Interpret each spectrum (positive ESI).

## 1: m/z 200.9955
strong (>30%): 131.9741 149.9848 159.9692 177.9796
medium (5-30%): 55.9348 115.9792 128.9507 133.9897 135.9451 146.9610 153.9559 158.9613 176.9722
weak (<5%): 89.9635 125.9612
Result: Reads as inorganic or metal-containing ion. Retention time: 327 s.

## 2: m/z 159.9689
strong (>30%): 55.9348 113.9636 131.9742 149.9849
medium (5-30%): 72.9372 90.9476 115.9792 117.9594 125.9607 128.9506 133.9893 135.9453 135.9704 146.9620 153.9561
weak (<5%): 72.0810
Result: Reads as inorganic or metal-containing ion. Retention time: 329 s.

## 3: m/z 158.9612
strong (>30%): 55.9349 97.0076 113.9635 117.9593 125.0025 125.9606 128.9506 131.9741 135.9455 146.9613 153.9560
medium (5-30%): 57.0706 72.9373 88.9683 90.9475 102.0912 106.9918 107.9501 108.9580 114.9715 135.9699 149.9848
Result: Reads as inorganic or metal-containing ion. Retention time: 329 s.

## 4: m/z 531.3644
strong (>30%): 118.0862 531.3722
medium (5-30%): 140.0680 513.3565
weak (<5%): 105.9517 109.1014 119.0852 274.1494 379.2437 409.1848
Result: Fragments with one fitting formula: 119.0852 C9H11+, 118.0862 C5H12NO2+, 109.1014 C8H13+. Retention time: 330 s.

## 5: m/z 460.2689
strong (>30%): 119.0855 [C9H11+]
medium (5-30%): 81.0700 [C6H9+] 107.0855 [C8H11+] 135.0804 [C9H11O+] 149.0961 [C10H13O+] 415.2128 [C24H31O6+]
weak (<5%): 109.1011 [C8H13+] 120.0888 281.1372 [C15H21O5+]
Result: C26H38NO6+; most likely C26H34O6 as [M+NH4]+. No structure assigned. Retention time: 330 s.

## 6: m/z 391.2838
strong (>30%): 149.0232 [C8H5O3+] 309.2567 [C23H33+] 355.2630 [C24H35O2+] 373.2735 [C24H37O3+]
medium (5-30%): 57.0702 [C4H9+] 71.0857 [C5H11+] 91.0542 [C7H7+] 105.0697 [C8H9+] 107.0854 [C8H11+] 121.1010 [C9H13+] 133.1009 [C10H13+] 135.1167 [C10H15+] 145.1011 [C11H13+] 147.1167 [C11H15+] 159.1167 [C12H15+] 161.1326 [C12H17+] 199.1483 [C15H19+] 213.1635 [C16H21+] 215.1801 [C16H23+] 298.2738 337.2521 [C24H33O+] 356.2668
Result: Likely 12-Ketolithocholic acid, CC(CCC(=O)O)C1CCC2C3CCC4CC(O)CCC4(C)C3CC(=O)C12C or a close isomer (C24H38O4, [M+H]+). Class: Steroids and steroid derivatives. Retention time: 331 s.
Ranked candidates for C24H38O4 [M+H]+: 21% 12-Ketolithocholic acid, CC(CCC(=O)O)C1CCC2C3CCC4CC(O)CCC4(C)C3CC(=O)C12C; 12% 3beta-Hydroxy-11-oxo-5beta-cholan-24-oic Acid, CC(CCC(=O)O)C1CCC2C3CCC4CC(O)CCC4(C)C3C(=O)CC12C; 6% 3alpha,7beta-Dihydroxy-5beta-chol-22-en-24-oic Acid, CC(C=CC(=O)O)C1CCC2C3C(O)CC4CC(O)CCC4(C)C3CCC12C; 5% 7beta-Hydroxy-12-oxo-5beta-cholan-24-oic Acid, CC(CCC(=O)O)C1CCC2C3C(O)CC4CCCCC4(C)C3CC(=O)C12C; 56% other

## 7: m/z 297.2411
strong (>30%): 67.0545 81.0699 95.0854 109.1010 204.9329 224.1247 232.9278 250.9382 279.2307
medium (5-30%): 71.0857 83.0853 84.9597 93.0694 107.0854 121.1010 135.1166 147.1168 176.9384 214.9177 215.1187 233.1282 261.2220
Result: Best ion formula, uncertain: C18H33O3+. Much of the strong signal is not assigned to this ion. Retention time: 331 s.

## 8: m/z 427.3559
strong (>30%): 149.0960 [C10H13O+] 189.1274 [C13H17O+]
medium (5-30%): 69.0702 [C5H9+] 81.0700 [C6H9+] 95.0855 [C7H11+] 109.1011 [C8H13+] 119.0850 [C9H11+] 121.1012 [C9H13+] 123.1165 [C9H15+] 150.0994 159.1169 [C12H15+] 203.1426 [C14H19O+] 409.3084 427.3598 [C29H47O2+ (precursor)]
weak (<5%): 93.0701 [C7H9+] 107.0856 [C8H11+] 135.1172 [C10H15+] 145.1012 [C11H13+] 163.1111 [C11H15O+] 173.1322 [C13H17+] 285.2426
Result: C29H47O2+; most likely C29H46O2 as [M+H]+. No structure assigned. Class: Prenol lipids. Retention time: 332 s.
Ranked candidates for C29H46O2 [M+H]+: 14% CC(C)=CCCC(C)=CCCC(C)CCCC1(C)CCc2c(C)c(O)c(C)c(C)c2O1; 9% CC(=CCCC1(C)CCc2c(C)cc(C)c(C)c2O1)CCC=C(C)CCCC(C)CO (in silico); 77% other

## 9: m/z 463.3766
strong (>30%): 149.0961 [C10H13O+] 189.1273 [C13H17O+]
medium (5-30%): 81.0701 [C6H9+] 93.0697 [C7H9+] 95.0854 [C7H11+] 99.0809 [C6H11O+] 107.0855 [C8H11+] 109.1011 [C8H13+] 121.1010 [C9H13+] 149.1328 [C11H17+] 150.0992 159.1164 [C12H15+] 175.1115 [C12H15O+] 203.1424 [C14H19O+] 411.2880
weak (<5%): 55.0548 [C4H7+] 120.0465 147.1152 190.0426 245.0914
Result: C29H51O4+; most likely C29H50O4 as [M+H]+. No structure assigned. Retention time: 332 s.

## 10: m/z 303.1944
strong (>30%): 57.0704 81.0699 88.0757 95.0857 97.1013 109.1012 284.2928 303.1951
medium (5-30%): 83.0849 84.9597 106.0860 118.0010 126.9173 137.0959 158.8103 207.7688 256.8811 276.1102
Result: Best ion formula, uncertain: C19H27O3+. A better scan would help confirm this. Retention time: 332 s.

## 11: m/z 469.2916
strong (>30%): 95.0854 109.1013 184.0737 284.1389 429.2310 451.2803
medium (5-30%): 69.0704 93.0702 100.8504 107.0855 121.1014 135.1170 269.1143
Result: Losses from the precursor: H2O to 451.2803. Fragments with one fitting formula: 135.1170 C10H15+, 121.1014 C9H13+, 109.1013 C8H13+, 107.0855 C8H11+, 95.0854 C7H11+, 93.0702 C7H9+, 69.0704 C5H9+. Retention time: 332 s.

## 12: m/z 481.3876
strong (>30%): 149.0960 [C10H13O+] 189.1273 [C13H17O+] 399.2897
medium (5-30%): 81.0699 [C6H9+] 93.0698 [C7H9+] 95.0856 [C7H11+] 107.0856 [C8H11+] 109.1012 [C8H13+] 121.1012 [C9H13+] 123.1168 [C9H15+] 135.0801 [C9H11O+] 153.0910 [C9H13O2+] 175.1117 [C12H15O+] 203.1432 [C14H19O+] 291.1949 381.2762
weak (<5%): 119.0854 [C9H11+] 145.1008 [C11H13+] 149.1311 378.2447 409.3110 410.3153
Result: C29H53O5+; most likely C29H52O5 as [M+H]+. No structure assigned. A better scan would help confirm this. Retention time: 334 s.

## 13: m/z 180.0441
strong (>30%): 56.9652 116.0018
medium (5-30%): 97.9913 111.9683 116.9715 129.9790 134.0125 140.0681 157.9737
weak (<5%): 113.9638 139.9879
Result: Reads as calcium adduct ion (CaC6H10N3O+). Retention time: 335 s.

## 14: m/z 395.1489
strong (>30%): 107.0491 [C7H7O+] 153.0552 [C8H9O3+] 183.0647 [C9H11O4+] 195.0653 [C10H11O4+] 289.1061 [C16H17O5+] 301.1059 [C17H17O5+]
medium (5-30%): 85.0284 [C4H5O2+] 177.0549 [C10H9O3+] 207.0647 [C11H11O4+]
weak (<5%): 108.0524
Result: [M+H]+ of C23H22O6; best candidate, uncertain: COc1cc(O)c(Cc2ccccc2O)c(O)c1C(=O)CCc1ccc(O)cc1. Class: Diarylheptanoids. Retention time: 336 s.
Ranked candidates for C23H22O6 [M+H]+: 59% COc1cc(O)c(Cc2ccccc2O)c(O)c1C(=O)CCc1ccc(O)cc1; 41% other

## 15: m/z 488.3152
strong (>30%): 488.3144 [C32H42NO3+ (precursor)]
medium (5-30%): 109.1012 [C8H13+] 121.1013 [C9H13+] 147.1160 [C11H15+] 187.1117 [C13H15O+] 203.1062 [C13H15O2+]
weak (<5%): 69.0700 [C5H9+] 81.0702 [C6H9+] 95.0851 [C7H11+] 104.1067 [C5H14NO+] 107.0853 [C8H11+] 111.0161 159.1176 [C12H15+] 198.2313
Result: Best ion formula, uncertain: C32H42NO3+. A better scan would help confirm this. Retention time: 336 s.

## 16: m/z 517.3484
strong (>30%): 517.3523 [C29H50NaO6+ (precursor)]
medium (5-30%): 455.3487 [C28H48NaO3+] 499.3388 [C29H48NaO5+]
weak (<5%): 95.0779 95.0853 [C7H11+] 107.0855 [C8H11+] 187.1120 [C13H15O+] 226.0096 311.8547 315.1926 [C18H28NaO3+] 372.8814 373.2349 [C21H34NaO4+] 449.2584 456.3552
Result: Best ion formula, uncertain: C29H50NaO6+. A better scan would help confirm this. Retention time: 337 s.

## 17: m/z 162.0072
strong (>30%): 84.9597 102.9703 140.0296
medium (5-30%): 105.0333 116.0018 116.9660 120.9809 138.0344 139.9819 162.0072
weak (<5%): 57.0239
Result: Reads as inorganic or metal-containing ion. Retention time: 338 s.

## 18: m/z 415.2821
strong (>30%): 415.2815 [C24H40NaO4+ (precursor)]
medium (5-30%): 357.2792 [C24H37O2+] 397.3130
weak (<5%): 81.0700 [C6H9+] 93.0699 [C7H9+] 95.0856 [C7H11+] 105.0698 [C8H9+] 107.0853 [C8H11+] 109.1011 [C8H13+] 119.0855 [C9H11+] 121.1008 [C9H13+] 133.1008 [C10H13+] 135.1171 [C10H15+] 145.1012 [C11H13+] 147.1169 [C11H15+] 159.1164 [C12H15+] 161.1325 [C12H17+] 165.0909 [C10H13O2+] 175.1480 [C13H19+] 203.1799 [C15H23+] 215.1787 [C16H23+] 315.2315 [C21H31O2+]
Result: Likely ChenoDeoxyCholic acid, CC(CCC(=O)O)C1CCC2C3C(O)CC4CC(O)CCC4(C)C3CCC12C or a close isomer (C24H40O4, [M+Na]+). Class: Steroids and steroid derivatives. Retention time: 340 s.
Ranked candidates for C24H40O4 [M+Na]+: 30% Deoxycholic acid, CC(CCC(=O)O)C1CCC2C3CCC4CC(O)CCC4(C)C3CC(O)C12C; 7% CC(CCC(=O)O)C1CCC2C3CCC4CC(O)CCC4(C)C3C(O)CC12C; 7% ChenoDeoxyCholic acid, CC(CCC(=O)O)C1CCC2C3C(O)CC4CC(O)CCC4(C)C3CCC12C; 56% other

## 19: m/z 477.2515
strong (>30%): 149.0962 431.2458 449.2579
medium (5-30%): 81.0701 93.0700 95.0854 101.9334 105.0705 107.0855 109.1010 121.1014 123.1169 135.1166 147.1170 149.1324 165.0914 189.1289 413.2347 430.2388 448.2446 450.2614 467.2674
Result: Losses from the precursor: CO to 449.2579, CH2O2 to 431.2458, CH2O2 + H2O to 413.2347. Fragments with one fitting formula: 165.0914 C10H13O2+, 149.1324 C11H17+, 149.0962 C10H13O+, 147.1170 C11H15+, 135.1166 C10H15+, 123.1169 C9H15+, 121.1014 C9H13+, 109.1010 C8H13+, 107.0855 C8H11+, 95.0854 C7H11+, 93.0700 C7H9+, 81.0701 C6H9+. Tentative formulas, best first: C23H41O8S+, score 0.24. Retention time: 345 s.

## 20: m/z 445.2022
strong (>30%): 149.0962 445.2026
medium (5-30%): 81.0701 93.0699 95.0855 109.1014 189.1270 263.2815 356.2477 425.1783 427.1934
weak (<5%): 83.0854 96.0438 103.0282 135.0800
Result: Fragments with one fitting formula: 149.0962 C10H13O+, 109.1014 C8H13+, 95.0855 C7H11+, 93.0699 C7H9+, 81.0701 C6H9+. Retention time: 346 s.

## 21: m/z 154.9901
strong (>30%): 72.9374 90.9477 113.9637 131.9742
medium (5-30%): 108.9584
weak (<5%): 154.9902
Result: Reads as inorganic or metal-containing ion. Retention time: 346 s.

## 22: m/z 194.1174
strong (>30%): 135.0440 [C8H7O2+] 194.1175 [C11H16NO2+ (precursor)]
medium (5-30%): 58.0656 [C3H8N+]
weak (<5%): 107.0489 [C7H7O+] 111.9680 129.9788
Result: [M]+ of C11H16NO2; best candidate, uncertain: (4-carboxyphenyl)methyl-trimethylazanium, C[N+](C)(C)Cc1ccc(C(=O)O)cc1. Retention time: 348 s.
Ranked candidates for C11H16NO2 [M]+: 58% (4-carboxyphenyl)methyl-trimethylazanium, C[N+](C)(C)Cc1ccc(C(=O)O)cc1; 6% (3-carboxyphenyl)methyl-trimethylazanium, C[N+](C)(C)Cc1cccc(C(=O)O)c1; 36% other

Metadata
Sample origin: Rattus norvegicus
MS platform: maXis
Preparation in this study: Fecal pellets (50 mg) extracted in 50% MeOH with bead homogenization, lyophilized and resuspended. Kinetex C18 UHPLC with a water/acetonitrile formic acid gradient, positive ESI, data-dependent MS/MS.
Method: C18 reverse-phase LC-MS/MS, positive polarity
Material: feces
Project: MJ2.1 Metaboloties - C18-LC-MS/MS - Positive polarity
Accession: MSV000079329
